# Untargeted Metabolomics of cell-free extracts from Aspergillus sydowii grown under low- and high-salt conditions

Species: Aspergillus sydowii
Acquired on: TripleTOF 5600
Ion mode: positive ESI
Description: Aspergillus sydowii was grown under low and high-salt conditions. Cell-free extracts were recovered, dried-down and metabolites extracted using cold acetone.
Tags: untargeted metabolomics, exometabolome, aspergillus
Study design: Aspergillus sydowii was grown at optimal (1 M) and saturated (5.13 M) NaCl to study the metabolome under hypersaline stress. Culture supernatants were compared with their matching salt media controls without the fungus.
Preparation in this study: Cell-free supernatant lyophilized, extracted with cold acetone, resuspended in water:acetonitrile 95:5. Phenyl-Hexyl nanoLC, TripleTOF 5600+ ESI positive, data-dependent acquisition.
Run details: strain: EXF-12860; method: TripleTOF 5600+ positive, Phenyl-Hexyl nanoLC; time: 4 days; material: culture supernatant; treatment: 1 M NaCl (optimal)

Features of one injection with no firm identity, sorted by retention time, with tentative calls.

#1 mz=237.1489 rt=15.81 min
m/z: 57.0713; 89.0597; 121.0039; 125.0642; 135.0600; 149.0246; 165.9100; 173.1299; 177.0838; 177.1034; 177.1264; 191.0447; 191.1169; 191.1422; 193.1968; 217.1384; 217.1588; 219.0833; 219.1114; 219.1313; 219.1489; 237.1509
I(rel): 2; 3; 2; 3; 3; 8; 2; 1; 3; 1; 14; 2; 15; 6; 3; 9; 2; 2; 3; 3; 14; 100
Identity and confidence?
Best ion formula, uncertain: C14H21O3+.

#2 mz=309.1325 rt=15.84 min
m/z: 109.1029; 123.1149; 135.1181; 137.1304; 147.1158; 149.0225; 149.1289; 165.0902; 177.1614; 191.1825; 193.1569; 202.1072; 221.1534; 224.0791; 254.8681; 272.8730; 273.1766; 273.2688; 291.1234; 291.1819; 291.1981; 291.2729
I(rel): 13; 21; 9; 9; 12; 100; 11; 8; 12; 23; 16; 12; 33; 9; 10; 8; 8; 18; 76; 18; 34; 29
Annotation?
Best ion formula, uncertain: C16H21O6+.
Peak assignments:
- m/z 109.1029 C8H13+
- m/z 135.1181 C10H15+
- m/z 147.1158 C11H15+
- m/z 149.0225 C8H5O3+
- m/z 165.0902 C10H13O2+
- m/z 221.1534 C14H21O2+ (C2O4 lost)
- m/z 291.1234 C16H19O5+ (H2O lost)

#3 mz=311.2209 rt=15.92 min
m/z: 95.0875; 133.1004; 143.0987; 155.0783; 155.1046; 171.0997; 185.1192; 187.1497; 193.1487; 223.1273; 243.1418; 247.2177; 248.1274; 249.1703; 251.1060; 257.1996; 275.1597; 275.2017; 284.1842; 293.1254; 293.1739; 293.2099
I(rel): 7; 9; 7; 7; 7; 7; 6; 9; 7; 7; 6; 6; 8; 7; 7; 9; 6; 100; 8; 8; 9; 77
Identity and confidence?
Precursor loses H2O to 293.2099, 2 H2O to 275.2017. Tentative formulas, best first: C18H31O4+, score 0.88. Assuming C18H31O4+: fragments: 293.2099 C18H29O3+, 275.2017 C18H27O2+, 185.1192 C10H17O3+, 133.1004 C10H13+. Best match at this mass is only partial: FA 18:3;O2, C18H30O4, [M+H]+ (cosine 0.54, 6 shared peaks).

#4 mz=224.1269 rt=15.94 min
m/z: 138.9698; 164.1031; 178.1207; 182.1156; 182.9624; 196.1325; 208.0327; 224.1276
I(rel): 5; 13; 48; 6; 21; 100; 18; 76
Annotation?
Best ion formula, uncertain: C12H18NO3+. This scan alone may not settle the call.
Peak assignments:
- m/z 196.1325 C11H18NO2+ (CO lost)
- m/z 224.1276 precursor

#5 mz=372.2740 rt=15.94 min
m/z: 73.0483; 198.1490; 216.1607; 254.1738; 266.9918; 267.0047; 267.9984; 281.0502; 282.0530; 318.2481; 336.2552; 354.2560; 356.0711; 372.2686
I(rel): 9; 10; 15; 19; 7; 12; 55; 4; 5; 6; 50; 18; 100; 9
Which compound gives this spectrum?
Best ion formula, uncertain: C20H38NO5+. Some main peaks are unassigned, so the spectrum may be mixed.

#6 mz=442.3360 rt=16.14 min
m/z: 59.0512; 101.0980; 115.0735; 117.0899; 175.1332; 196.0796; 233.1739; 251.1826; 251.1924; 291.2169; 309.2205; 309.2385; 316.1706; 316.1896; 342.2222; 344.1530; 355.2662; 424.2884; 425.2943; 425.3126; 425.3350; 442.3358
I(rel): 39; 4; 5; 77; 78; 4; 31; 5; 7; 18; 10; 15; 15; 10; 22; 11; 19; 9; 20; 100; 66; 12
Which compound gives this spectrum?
[M+NH4]+ of C21H44O8; best candidate, uncertain: PPG (7), CC(O)COC(C)COC(C)COC(C)COC(C)COC(C)COC(C)CO. Class: Organooxygen compounds. This scan alone may not settle the call.
Candidates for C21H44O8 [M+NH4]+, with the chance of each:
- PPG (7), CC(O)COC(C)COC(C)COC(C)COC(C)COC(C)COC(C)CO (56%)
- none of these (44%)
Peak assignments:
- m/z 117.0899 C6H13O2+
- m/z 175.1332 C9H19O3+
- m/z 233.1739 C12H25O4+
- m/z 425.3126 C21H45O8+ (NH3 lost)
- m/z 442.3358 precursor

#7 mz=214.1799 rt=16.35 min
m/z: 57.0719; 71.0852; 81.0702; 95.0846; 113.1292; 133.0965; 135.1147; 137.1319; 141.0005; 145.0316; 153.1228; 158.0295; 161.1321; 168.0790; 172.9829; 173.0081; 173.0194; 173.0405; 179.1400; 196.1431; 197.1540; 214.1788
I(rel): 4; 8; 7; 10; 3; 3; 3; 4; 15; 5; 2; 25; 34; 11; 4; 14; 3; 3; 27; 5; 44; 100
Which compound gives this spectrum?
Best ion formula, uncertain: C12H24NO2+. This scan alone may not settle the call.
Peak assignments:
- m/z 71.0852 C5H11+
- m/z 81.0702 C6H9+
- m/z 95.0846 C7H11+
- m/z 137.1319 C10H17+ (C2H7NO2 lost)
- m/z 161.1321 C12H17+ (2 H2O + NH3 lost)
- m/z 197.1540 C12H21O2+ (NH3 lost)
- m/z 214.1788 precursor

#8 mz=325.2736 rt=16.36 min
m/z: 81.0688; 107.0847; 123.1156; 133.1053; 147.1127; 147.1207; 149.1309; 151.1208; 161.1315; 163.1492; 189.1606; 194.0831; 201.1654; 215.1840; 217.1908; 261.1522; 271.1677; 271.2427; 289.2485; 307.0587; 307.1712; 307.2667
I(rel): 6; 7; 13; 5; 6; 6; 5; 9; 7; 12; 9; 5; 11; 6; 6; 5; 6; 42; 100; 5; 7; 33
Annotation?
Best ion formula, uncertain: C20H37O3+. This scan alone may not settle the call.

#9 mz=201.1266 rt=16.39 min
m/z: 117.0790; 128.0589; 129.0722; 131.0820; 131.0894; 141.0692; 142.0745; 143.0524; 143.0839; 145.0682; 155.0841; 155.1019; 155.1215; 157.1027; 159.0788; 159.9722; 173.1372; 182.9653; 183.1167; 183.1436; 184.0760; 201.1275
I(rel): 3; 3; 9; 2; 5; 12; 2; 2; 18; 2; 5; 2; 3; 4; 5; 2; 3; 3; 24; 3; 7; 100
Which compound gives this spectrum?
Best ion formula, uncertain: C14H17O+.

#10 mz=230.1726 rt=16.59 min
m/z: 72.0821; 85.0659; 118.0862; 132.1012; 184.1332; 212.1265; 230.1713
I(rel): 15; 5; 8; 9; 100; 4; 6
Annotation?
Ion C12H24NO3+, likely [M+H]+ of C12H23NO3; structure open.
Peak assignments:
- m/z 72.0821 C4H10N+
- m/z 85.0659 C5H9O+
- m/z 118.0862 C5H12NO2+
- m/z 132.1012 C6H14NO2+ (C6H10O lost)
- m/z 184.1332 C10H18NO2+ (C2H6O lost)

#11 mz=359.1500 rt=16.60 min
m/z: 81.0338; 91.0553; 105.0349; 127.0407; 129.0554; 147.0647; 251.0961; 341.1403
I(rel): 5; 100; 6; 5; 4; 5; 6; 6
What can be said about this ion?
Ion C20H23O6+, likely [M+H]+ of C20H22O6; structure open.
Candidates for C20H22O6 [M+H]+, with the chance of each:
- OCC(O)C1OC(c2ccccc2)OC2COC(c3ccccc3)OC21 (30%)
- OC1COC(c2ccccc2)OC2COC(c3ccccc3)OC2C1O (4%)
- OCC1OC(c2ccccc2)OC2C(CO)OC(c3ccccc3)OC12 (3%)
- OCC1OC(c2ccccc2)OC1C1OC(c2ccccc2)OC1CO (3%)
- OCC1OC(c2ccccc2)OC(C2COC(c3ccccc3)O2)C1O (3%)
- none of these (57%)
Peak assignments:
- m/z 81.0338 C5H5O+
- m/z 91.0553 C7H7+
- m/z 105.0349 C7H5O+
- m/z 127.0407 C6H7O3+
- m/z 129.0554 C6H9O3+
- m/z 147.0647 C6H11O4+
- m/z 341.1403 C20H21O5+ (H2O lost)

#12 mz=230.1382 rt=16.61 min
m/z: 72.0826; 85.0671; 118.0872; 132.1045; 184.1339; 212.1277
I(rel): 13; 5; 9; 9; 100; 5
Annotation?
Precursor loses CH2O2 to 184.1339. Tentative formulas, best first: C11H20NO4+, score 0.91. If right, neutral C11H19NO4, [M+H]+. Assuming C11H20NO4+: peaks explained: 212.1277 C11H18NO3+, 184.1339 C10H18NO2+, 118.0872 C5H12NO2+.

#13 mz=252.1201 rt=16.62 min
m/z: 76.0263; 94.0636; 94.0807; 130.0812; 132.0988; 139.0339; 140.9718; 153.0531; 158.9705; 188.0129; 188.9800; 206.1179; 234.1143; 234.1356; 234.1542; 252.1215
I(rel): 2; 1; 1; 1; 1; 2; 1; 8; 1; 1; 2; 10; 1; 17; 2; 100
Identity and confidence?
The ion is C11H19NNaO4+. Another ion of the same compound would help confirm this.

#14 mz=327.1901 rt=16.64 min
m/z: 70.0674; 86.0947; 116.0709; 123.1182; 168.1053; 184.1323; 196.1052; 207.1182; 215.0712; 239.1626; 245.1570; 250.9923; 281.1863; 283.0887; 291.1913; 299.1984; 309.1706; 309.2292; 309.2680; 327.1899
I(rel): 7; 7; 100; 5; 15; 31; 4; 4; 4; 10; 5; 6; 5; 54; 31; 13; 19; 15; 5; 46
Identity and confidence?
Ion C16H27N2O5+, likely [M+H]+ of C16H26N2O5; structure open. This scan alone may not settle the call.
Peak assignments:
- m/z 116.0709 C5H10NO2+
- m/z 123.1182 C9H15+
- m/z 184.1323 C10H18NO2+
- m/z 281.1863 C15H25N2O3+ (CH2O2 lost)
- m/z 299.1984 C15H27N2O4+ (CO lost)
- m/z 327.1899 precursor

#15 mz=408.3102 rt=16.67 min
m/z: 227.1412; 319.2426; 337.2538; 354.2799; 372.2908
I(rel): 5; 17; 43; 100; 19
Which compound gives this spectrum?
[M+H]+ of C24H41NO4; best candidate, uncertain: CC(CCC(N)=O)C1CCC2C3C(O)CC4CC(O)CCC4(C)C3CC(O)C12C.
Candidates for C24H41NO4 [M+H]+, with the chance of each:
- CC(CCC(N)=O)C1CCC2C3C(O)CC4CC(O)CCC4(C)C3CC(O)C12C (55%)
- CC(CCC(=O)O)C1CCC2C3C(O)CC4CC(N)CCC4(C)C3CC(O)C12C (6%)
- none of these (39%)
Peak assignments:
- m/z 319.2426 C24H31+ (H11NO4 lost)
- m/z 337.2538 C24H33O+ (H9NO3 lost)
- m/z 354.2799 C24H36NO+ (3 H2O lost)
- m/z 372.2908 C24H38NO2+ (2 H2O lost)
